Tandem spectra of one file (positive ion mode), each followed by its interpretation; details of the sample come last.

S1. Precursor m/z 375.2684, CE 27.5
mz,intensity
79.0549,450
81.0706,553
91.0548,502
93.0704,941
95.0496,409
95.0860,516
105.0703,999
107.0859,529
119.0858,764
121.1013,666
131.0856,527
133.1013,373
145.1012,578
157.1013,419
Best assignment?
Ion formula probably C27H35O+.
Ranked candidates: 3-hydroxy-10'-apo-alpha-carotenal, CC(C=CC=O)=CC=CC=C(C)C=CC=C(C)C=CC1C(C)=CC(O)CC1(C)C as [M+H-H2O]+ 0.13; CC(C=CC=O)=CC=CC=C(C)C=CC=C(C)C=CC1C(C)=CC=CC1(C)C as [M+H]+ (in silico) 0.09; other 0.78
Annotated peaks: 157.1013 = C12H13+; 145.1012 = C11H13+; 133.1013 = C10H13+; 131.0856 = C10H11+; 121.1013 = C9H13+; 119.0858 = C9H11+; 107.0859 = C8H11+; 105.0703 = C8H9+; 95.0860 = C7H11+; 95.0496 = C6H7O+; 93.0704 = C7H9+; 91.0548 = C7H7+; 81.0706 = C6H9+; 79.0549 = C6H7+

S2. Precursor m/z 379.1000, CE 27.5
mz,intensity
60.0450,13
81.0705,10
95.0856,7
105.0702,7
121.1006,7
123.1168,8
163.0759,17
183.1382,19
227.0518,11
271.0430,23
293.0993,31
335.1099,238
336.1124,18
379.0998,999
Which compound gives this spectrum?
Tentatively O=C(O)CC(=O)OCC1OC(OCc2ccccc2)C(O)C(O)C1O or a related isomer (C16H20O9, [M+Na]+).
Ranked candidates for C16H20O9 [M+Na]+: O=C(O)CC(=O)OCC1OC(OCc2ccccc2)C(O)C(O)C1O 0.63; Cc1ccc(OC2OC(COC(=O)CC(=O)O)C(O)C(O)C2O)cc1 (in silico) 0.03; other 0.34
Annotated peaks: 379.0998 = C16H20NaO9+ precursor; 335.1099 = C15H20NaO7+ (CO2 lost); 293.0993 = C13H18NaO6+ (C3H2O3 lost); 271.0430 = C9H12NaO8+; 227.0518 = C8H12NaO6+; 163.0759 = C10H11O2+; 81.0705 = C6H9+

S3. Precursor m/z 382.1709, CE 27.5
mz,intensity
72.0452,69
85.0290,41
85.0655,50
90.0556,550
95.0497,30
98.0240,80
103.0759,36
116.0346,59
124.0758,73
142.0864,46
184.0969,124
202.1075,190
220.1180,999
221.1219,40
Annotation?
Tentatively CC(C)(COC1OC(CO)C(O)C(O)C1O)C(O)C(=O)NCCC(=O)O or a related isomer (C15H27NO10, [M+H]+). Likely class: Fatty Acyls.
Ranked candidates for C15H27NO10 [M+H]+: CC(C)(COC1OC(CO)C(O)C(O)C1O)C(O)C(=O)NCCC(=O)O 0.23; other 0.77
Annotated peaks: 220.1180 = C9H18NO5+; 202.1075 = C9H16NO4+; 184.0969 = C9H14NO3+; 142.0864 = C7H12NO2+; 124.0758 = C7H10NO+; 116.0346 = C4H6NO3+; 98.0240 = C4H4NO2+; 90.0556 = C3H8NO2+; 85.0655 = C5H9O+; 85.0290 = C4H5O2+; 72.0452 = C3H6NO+

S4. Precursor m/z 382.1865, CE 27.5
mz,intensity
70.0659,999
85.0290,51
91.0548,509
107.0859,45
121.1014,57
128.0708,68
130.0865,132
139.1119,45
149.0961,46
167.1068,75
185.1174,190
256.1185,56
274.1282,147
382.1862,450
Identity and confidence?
C19H28NO7+; most likely C19H27NO7 as [M+H]+. No structure assigned.
Ranked candidates for C19H27NO7 [M+H]+: O=C(CC1CCCN1)OCC1OC(OCc2ccccc2)C(O)C(O)C1O (in silico) 0.14; other 0.86
Annotated peaks: 382.1862 = C19H28NO7+ precursor; 274.1282 = C12H20NO6+; 256.1185 = C12H18NO5+; 185.1174 = C10H17O3+; 167.1068 = C10H15O2+; 149.0961 = C10H13O+; 139.1119 = C9H15O+; 130.0865 = C6H12NO2+; 128.0708 = C6H10NO2+; 121.1014 = C9H13+; 107.0859 = C8H11+; 91.0548 = C7H7+; 85.0290 = C4H5O2+; 70.0659 = C4H8N+

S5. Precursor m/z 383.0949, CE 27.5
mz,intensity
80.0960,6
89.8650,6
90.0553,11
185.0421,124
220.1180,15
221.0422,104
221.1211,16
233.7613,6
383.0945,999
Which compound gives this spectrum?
Likely COc1cc(C(=O)OC2OC(CO)C(O)C(O)C2O)cc(O)c1OC or a close isomer (C15H20O10, [M+Na]+).
Annotated peaks: 383.0945 = C15H20NaO10+ precursor; 221.0422 = C9H10NaO5+; 185.0421 = C6H10NaO5+

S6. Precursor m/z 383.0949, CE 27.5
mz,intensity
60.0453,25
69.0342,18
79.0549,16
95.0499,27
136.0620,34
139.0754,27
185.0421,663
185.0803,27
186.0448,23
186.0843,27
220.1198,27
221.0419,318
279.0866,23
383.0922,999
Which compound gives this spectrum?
Likely COc1cc(C(=O)OC2OC(CO)C(O)C(O)C2O)cc(O)c1OC or a close isomer (C15H20O10, [M+Na]+).
Ranked candidates for C15H20O10 [M+Na]+: Glucosyringic acid, COc1cc(C(=O)O)cc(OC)c1OC1OC(CO)C(O)C(O)C1O 0.14; Benzoic acid + 1O, 2MeO, O-Hex, COc1cc(C(=O)OC2OC(CO)C(O)C(O)C2O)cc(OC)c1O 0.11; COc1cc(C(=O)OC2OC(CO)C(O)C(O)C2O)cc(O)c1OC 0.06; other 0.69
Annotated peaks: 383.0922 = C15H20NaO10+ precursor; 221.0419 = C9H10NaO5+; 185.0803 = C9H13O4+; 185.0421 = C6H10NaO5+; 139.0754 = C8H11O2+; 95.0499 = C6H7O+

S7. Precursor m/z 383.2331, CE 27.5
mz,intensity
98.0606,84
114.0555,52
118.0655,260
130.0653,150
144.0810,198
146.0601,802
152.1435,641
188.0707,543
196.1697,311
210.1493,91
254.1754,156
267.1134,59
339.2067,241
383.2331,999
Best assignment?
C23H31N2O3+; most likely C23H30N2O3 as [M+H]+. No structure assigned.
Annotated peaks: 383.2331 = C23H31N2O3+ precursor; 339.2067 = C21H27N2O2+ (C2H4O lost); 267.1134 = C16H15N2O2+; 254.1754 = C14H24NO3+; 210.1493 = C12H20NO2+; 196.1697 = C12H22NO+; 188.0707 = C11H10NO2+; 152.1435 = C10H18N+; 146.0601 = C9H8NO+; 144.0810 = C10H10N+; 130.0653 = C9H8N+; 118.0655 = C8H8N+; 114.0555 = C5H8NO2+; 98.0606 = C5H8NO+

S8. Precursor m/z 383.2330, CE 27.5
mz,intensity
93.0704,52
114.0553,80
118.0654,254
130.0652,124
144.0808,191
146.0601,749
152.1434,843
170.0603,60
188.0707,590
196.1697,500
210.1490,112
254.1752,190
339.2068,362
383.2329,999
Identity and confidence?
C23H31N2O3+; most likely C23H30N2O3 as [M+H]+. No structure assigned.
Annotated peaks: 383.2329 = C23H31N2O3+ precursor; 339.2068 = C21H27N2O2+ (C2H4O lost); 254.1752 = C14H24NO3+; 210.1490 = C12H20NO2+; 196.1697 = C12H22NO+; 188.0707 = C11H10NO2+; 170.0603 = C11H8NO+; 152.1434 = C10H18N+; 146.0601 = C9H8NO+; 144.0808 = C10H10N+; 130.0652 = C9H8N+; 118.0654 = C8H8N+; 114.0553 = C5H8NO2+; 93.0704 = C7H9+

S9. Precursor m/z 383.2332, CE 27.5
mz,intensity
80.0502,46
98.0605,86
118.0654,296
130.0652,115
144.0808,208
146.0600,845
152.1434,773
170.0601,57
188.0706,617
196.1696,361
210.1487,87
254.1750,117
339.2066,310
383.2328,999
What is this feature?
C23H31N2O3+; most likely C23H30N2O3 as [M+H]+. No structure assigned.
Annotated peaks: 383.2328 = C23H31N2O3+ precursor; 339.2066 = C21H27N2O2+ (C2H4O lost); 254.1750 = C14H24NO3+; 210.1487 = C12H20NO2+; 196.1696 = C12H22NO+; 188.0706 = C11H10NO2+; 170.0601 = C11H8NO+; 152.1434 = C10H18N+; 146.0600 = C9H8NO+; 144.0808 = C10H10N+; 130.0652 = C9H8N+; 118.0654 = C8H8N+; 98.0605 = C5H8NO+; 80.0502 = C5H6N+

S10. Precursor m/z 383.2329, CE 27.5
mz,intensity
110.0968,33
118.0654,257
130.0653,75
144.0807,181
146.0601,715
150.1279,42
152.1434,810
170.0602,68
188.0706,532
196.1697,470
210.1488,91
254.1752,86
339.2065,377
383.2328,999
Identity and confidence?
C23H31N2O3+; most likely C23H30N2O3 as [M+H]+. No structure assigned.
Annotated peaks: 383.2328 = C23H31N2O3+ precursor; 339.2065 = C21H27N2O2+ (C2H4O lost); 254.1752 = C14H24NO3+; 210.1488 = C12H20NO2+; 196.1697 = C12H22NO+; 188.0706 = C11H10NO2+; 170.0602 = C11H8NO+; 152.1434 = C10H18N+; 150.1279 = C10H16N+; 146.0601 = C9H8NO+; 144.0807 = C10H10N+; 130.0653 = C9H8N+; 118.0654 = C8H8N+; 110.0968 = C7H12N+

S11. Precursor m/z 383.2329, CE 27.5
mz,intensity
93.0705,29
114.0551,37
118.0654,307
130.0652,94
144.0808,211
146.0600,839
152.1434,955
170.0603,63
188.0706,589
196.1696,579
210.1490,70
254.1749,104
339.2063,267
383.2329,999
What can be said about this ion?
C23H31N2O3+; most likely C23H30N2O3 as [M+H]+. No structure assigned.
Annotated peaks: 383.2329 = C23H31N2O3+ precursor; 339.2063 = C21H27N2O2+ (C2H4O lost); 254.1749 = C14H24NO3+; 210.1490 = C12H20NO2+; 196.1696 = C12H22NO+; 188.0706 = C11H10NO2+; 170.0603 = C11H8NO+; 152.1434 = C10H18N+; 146.0600 = C9H8NO+; 144.0808 = C10H10N+; 130.0652 = C9H8N+; 118.0654 = C8H8N+

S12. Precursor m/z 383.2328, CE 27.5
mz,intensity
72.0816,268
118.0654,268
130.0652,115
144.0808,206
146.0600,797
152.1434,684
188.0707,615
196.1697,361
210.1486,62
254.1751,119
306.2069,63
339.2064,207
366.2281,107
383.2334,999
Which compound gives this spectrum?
C23H31N2O3+; most likely C23H30N2O3 as [M+H]+. No structure assigned.
Annotated peaks: 383.2334 = C23H31N2O3+ precursor; 339.2064 = C21H27N2O2+ (C2H4O lost); 306.2069 = C18H28NO3+ (C5H3N lost); 254.1751 = C14H24NO3+; 210.1486 = C12H20NO2+; 196.1697 = C12H22NO+; 188.0707 = C11H10NO2+; 152.1434 = C10H18N+; 146.0600 = C9H8NO+; 144.0808 = C10H10N+; 130.0652 = C9H8N+; 118.0654 = C8H8N+; 72.0816 = C4H10N+

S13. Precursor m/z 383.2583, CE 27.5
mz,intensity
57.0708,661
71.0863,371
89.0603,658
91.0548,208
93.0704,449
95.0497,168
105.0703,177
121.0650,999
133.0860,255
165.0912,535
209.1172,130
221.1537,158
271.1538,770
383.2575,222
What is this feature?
C25H35O3+; most likely C25H34O3 as [M+H]+. No structure assigned. Likely class: Prenol lipids.
Annotated peaks: 383.2575 = C25H35O3+ precursor; 221.1537 = C14H21O2+; 209.1172 = C12H17O3+; 165.0912 = C10H13O2+; 121.0650 = C8H9O+; 105.0703 = C8H9+; 95.0497 = C6H7O+; 93.0704 = C7H9+; 91.0548 = C7H7+; 71.0863 = C5H11+; 57.0708 = C4H9+

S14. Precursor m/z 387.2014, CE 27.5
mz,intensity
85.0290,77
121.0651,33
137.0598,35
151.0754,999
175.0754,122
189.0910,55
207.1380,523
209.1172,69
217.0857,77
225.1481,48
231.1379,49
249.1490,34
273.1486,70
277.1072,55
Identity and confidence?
C19H31O8+; most likely C19H30O8 as [M+H]+. No structure assigned.
Ranked candidates: Pisumionoside, CC(=O)C=CC1(O)C(C)(C)CC(OC2OC(CO)C(O)C(O)C2O)CC1(C)O as [M+H-H2O]+ 0.09; CC(=O)C=C(O)C1=C(C)CC(OC2OC(CO)C(O)C(O)C2O)CC1(C)C as [M+H]+ 0.06; CC(=O)C=CC12OC(CC1(C)C)CC2(C)OC1OC(CO)C(O)C(O)C1O as [M+H]+ 0.06; COc1cc(CCC(C)(C)O)c(OC2OC(CO)C(O)C(O)C2O)cc1C as [M+H]+ (in silico) 0.03; other 0.76
Annotated peaks: 273.1486 = C17H21O3+; 225.1481 = C13H21O3+; 209.1172 = C12H17O3+; 207.1380 = C13H19O2+; 189.0910 = C12H13O2+; 175.0754 = C11H11O2+; 151.0754 = C9H11O2+; 85.0290 = C4H5O2+

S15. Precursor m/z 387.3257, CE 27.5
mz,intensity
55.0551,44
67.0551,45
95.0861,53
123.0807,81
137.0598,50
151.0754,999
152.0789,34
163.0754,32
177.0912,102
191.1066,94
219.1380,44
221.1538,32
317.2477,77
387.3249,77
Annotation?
Ion formula probably C26H43O2+.
Annotated peaks: 387.3249 = C26H43O2+ precursor; 317.2477 = C21H33O2+ (C5H10 lost); 219.1380 = C14H19O2+; 191.1066 = C12H15O2+; 177.0912 = C11H13O2+; 151.0754 = C9H11O2+; 137.0598 = C8H9O2+; 123.0807 = C8H11O+; 95.0861 = C7H11+; 67.0551 = C5H7+; 55.0551 = C4H7+

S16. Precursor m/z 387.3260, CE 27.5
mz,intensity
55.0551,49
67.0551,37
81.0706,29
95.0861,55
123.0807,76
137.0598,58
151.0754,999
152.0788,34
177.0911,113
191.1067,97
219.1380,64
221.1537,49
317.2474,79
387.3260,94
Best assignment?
Ion formula probably C26H43O2+.
Annotated peaks: 387.3260 = C26H43O2+ precursor; 317.2474 = C21H33O2+ (C5H10 lost); 221.1537 = C14H21O2+; 219.1380 = C14H19O2+; 191.1067 = C12H15O2+; 177.0911 = C11H13O2+; 151.0754 = C9H11O2+; 137.0598 = C8H9O2+; 123.0807 = C8H11O+; 95.0861 = C7H11+; 55.0551 = C4H7+

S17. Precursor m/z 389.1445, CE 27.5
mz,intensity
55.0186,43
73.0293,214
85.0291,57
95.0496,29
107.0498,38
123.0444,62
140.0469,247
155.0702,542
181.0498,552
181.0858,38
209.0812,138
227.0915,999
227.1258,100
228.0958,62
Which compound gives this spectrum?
Tentatively COc1cc(C(=O)CCOC2OC(CO)C(O)C(O)C2O)cc(OC)c1O or a related isomer (C17H24O10, [M+H]+).
Ranked candidates for C17H24O10 [M+H]+: COc1cc(C(=O)CCOC2OC(CO)C(O)C(O)C2O)cc(OC)c1O 0.22; other 0.78
Annotated peaks: 227.0915 = C11H15O5+; 209.0812 = C11H13O4+; 181.0498 = C9H9O4+; 155.0702 = C8H11O3+; 140.0469 = C7H8O3+•; 123.0444 = C7H7O2+; 85.0291 = C4H5O2+; 73.0293 = C3H5O2+; 55.0186 = C3H3O+

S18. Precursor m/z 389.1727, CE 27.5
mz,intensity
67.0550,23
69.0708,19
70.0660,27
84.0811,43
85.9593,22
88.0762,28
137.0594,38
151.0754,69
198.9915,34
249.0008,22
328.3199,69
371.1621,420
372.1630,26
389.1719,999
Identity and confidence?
Neutral losses: H2O to 371.1621. Low-mass fragments fit 88.0762 C4H10NO+, 84.0811 C5H10N+.

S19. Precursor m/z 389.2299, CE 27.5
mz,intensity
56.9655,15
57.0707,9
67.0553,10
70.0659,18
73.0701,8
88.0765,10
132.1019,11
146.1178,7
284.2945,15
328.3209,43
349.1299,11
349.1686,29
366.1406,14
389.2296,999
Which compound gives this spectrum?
Low-mass fragments fit 146.1178 C7H16NO2+, 132.1019 C6H14NO2+.

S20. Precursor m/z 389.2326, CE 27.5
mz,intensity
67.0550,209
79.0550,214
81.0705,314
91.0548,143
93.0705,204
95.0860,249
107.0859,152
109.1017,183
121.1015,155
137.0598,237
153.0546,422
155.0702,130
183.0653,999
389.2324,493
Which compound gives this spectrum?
Ion formula probably C23H33O5+.
Annotated peaks: 389.2324 = C23H33O5+ precursor; 183.0653 = C9H11O4+; 155.0702 = C8H11O3+; 153.0546 = C8H9O3+; 137.0598 = C8H9O2+; 121.1015 = C9H13+; 109.1017 = C8H13+; 107.0859 = C8H11+; 95.0860 = C7H11+; 93.0705 = C7H9+; 91.0548 = C7H7+; 81.0705 = C6H9+; 79.0550 = C6H7+; 67.0550 = C5H7+

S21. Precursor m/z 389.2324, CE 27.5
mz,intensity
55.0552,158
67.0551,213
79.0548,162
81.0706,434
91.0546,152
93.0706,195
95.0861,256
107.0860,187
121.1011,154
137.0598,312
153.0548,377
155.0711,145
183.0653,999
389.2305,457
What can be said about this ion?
Ion formula probably C23H33O5+.
Annotated peaks: 389.2305 = C23H33O5+ precursor; 183.0653 = C9H11O4+; 155.0711 = C8H11O3+; 153.0548 = C8H9O3+; 137.0598 = C8H9O2+; 121.1011 = C9H13+; 107.0860 = C8H11+; 95.0861 = C7H11+; 93.0706 = C7H9+; 91.0546 = C7H7+; 81.0706 = C6H9+; 79.0548 = C6H7+; 67.0551 = C5H7+; 55.0552 = C4H7+

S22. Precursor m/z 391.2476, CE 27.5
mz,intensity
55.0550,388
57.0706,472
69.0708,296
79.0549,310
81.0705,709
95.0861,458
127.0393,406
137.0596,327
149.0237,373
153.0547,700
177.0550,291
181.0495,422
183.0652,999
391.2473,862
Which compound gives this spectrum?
Ion formula probably C23H35O5+.
Annotated peaks: 391.2473 = C23H35O5+ precursor; 183.0652 = C9H11O4+; 181.0495 = C9H9O4+; 177.0550 = C10H9O3+; 153.0547 = C8H9O3+; 149.0237 = C8H5O3+; 137.0596 = C8H9O2+; 127.0393 = C6H7O3+; 95.0861 = C7H11+; 81.0705 = C6H9+; 79.0549 = C6H7+; 69.0708 = C5H9+; 57.0706 = C4H9+; 55.0550 = C4H7+

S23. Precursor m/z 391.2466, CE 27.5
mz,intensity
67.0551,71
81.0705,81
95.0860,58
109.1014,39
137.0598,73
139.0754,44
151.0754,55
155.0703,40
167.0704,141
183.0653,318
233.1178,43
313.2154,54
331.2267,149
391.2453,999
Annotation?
Neutral losses: C2H4O2 to 331.2267. Low-mass fragments fit 167.0704 C9H11O3+, 155.0703 C8H11O3+, 139.0754 C8H11O2+, 137.0598 C8H9O2+, 109.1014 C8H13+, 95.0860 C7H11+. Tentative formulas, best first: C23H35O5+ (score 0.22, explains 82%).

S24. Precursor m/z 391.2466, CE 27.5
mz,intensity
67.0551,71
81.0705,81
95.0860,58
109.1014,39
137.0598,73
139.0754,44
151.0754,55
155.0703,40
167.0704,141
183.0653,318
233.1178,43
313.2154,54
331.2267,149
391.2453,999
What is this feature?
Neutral losses: C2H4O2 to 331.2267. Low-mass fragments fit 167.0704 C9H11O3+, 155.0703 C8H11O3+, 139.0754 C8H11O2+, 137.0598 C8H9O2+, 109.1014 C8H13+, 95.0860 C7H11+. Tentative formulas, best first: C23H35O5+ (score 0.22, explains 82%).

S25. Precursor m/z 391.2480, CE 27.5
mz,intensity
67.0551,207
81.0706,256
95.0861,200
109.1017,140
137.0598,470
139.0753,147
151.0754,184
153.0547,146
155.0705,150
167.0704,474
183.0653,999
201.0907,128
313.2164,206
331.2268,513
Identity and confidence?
Neutral losses: C2H4O2 to 331.2268. Tentative formulas, best first: C23H35O5+ (score 0.70, explains 79%). Under C23H35O5+: fragment formulas: 331.2268 C21H31O3+, 313.2164 C21H29O2+, 201.0907 C13H13O2+, 183.0653 C9H11O4+, 167.0704 C9H11O3+, 155.0705 C8H11O3+, 153.0547 C8H9O3+, 151.0754 C9H11O2+, 139.0753 C8H11O2+, 137.0598 C8H9O2+, 109.1017 C8H13+, 95.0861 C7H11+, 81.0706 C6H9+, 67.0551 C5H7+.

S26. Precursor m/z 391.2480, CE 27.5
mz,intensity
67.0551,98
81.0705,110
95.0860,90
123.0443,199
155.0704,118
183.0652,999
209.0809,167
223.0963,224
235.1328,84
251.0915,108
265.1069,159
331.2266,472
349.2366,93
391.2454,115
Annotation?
Neutral losses: C2H4O2 to 331.2266. Tentative formulas, best first: C23H35O5+ (score 0.84, explains 91%). Under C23H35O5+: peaks explained: 349.2366 C21H33O4+, 331.2266 C21H31O3+, 265.1069 C14H17O5+, 251.0915 C13H15O5+, 235.1328 C14H19O3+, 223.0963 C12H15O4+, 209.0809 C11H13O4+, 183.0652 C9H11O4+, 155.0704 C8H11O3+, 123.0443 C7H7O2+, 95.0860 C7H11+, 81.0705 C6H9+, 67.0551 C5H7+.

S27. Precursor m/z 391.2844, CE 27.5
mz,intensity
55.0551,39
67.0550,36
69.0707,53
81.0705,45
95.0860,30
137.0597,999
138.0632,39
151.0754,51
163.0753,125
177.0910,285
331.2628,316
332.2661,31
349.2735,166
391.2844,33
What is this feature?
C24H39O4+; most likely C24H38O4 as [M+H]+. No structure assigned.
Ranked candidates for C24H38O4 [M+H]+: CC(=O)Oc1cc(CCCCCCCC=CCCCCCCO)cc(O)c1C (in silico) 0.08; CCCCC=CCCCCCCCCCc1cc(O)cc(OC)c1OC(C)=O 0.05; other 0.87
Annotated peaks: 391.2844 = C24H39O4+ precursor; 349.2735 = C22H37O3+ (C2H2O lost); 331.2628 = C22H35O2+ (C2H4O2 lost); 177.0910 = C11H13O2+; 163.0753 = C10H11O2+; 151.0754 = C9H11O2+; 137.0597 = C8H9O2+; 81.0705 = C6H9+; 69.0707 = C5H9+

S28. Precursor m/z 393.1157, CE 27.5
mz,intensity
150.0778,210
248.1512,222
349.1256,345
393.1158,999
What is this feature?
Ion formula probably C17H22NaO9+.

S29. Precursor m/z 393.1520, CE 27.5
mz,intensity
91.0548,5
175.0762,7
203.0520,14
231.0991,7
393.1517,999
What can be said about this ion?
C18H26NaO8+; most likely C18H26O8 as [M+Na]+. No structure assigned.
Ranked candidates for C18H26O8 [M+Na]+: COc1ccc(C=CCCOC2OC(CO)C(O)C(O)C2O)cc1OC 0.09; CCC=C(C)c1oc(=O)c(C)cc1COC1OC(CO)C(O)C(O)C1O (in silico) 0.04; other 0.87
Annotated peaks: 393.1517 = C18H26NaO8+ precursor; 231.0991 = C12H16NaO3+; 203.0520 = C6H12NaO6+; 175.0762 = C11H11O2+; 91.0548 = C7H7+

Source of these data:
Study organism: Ardisia japonica
Instrument: Q Exactive
Title: Reference metabolome of Ardisia japonica, several tissues, redundant spectra removed
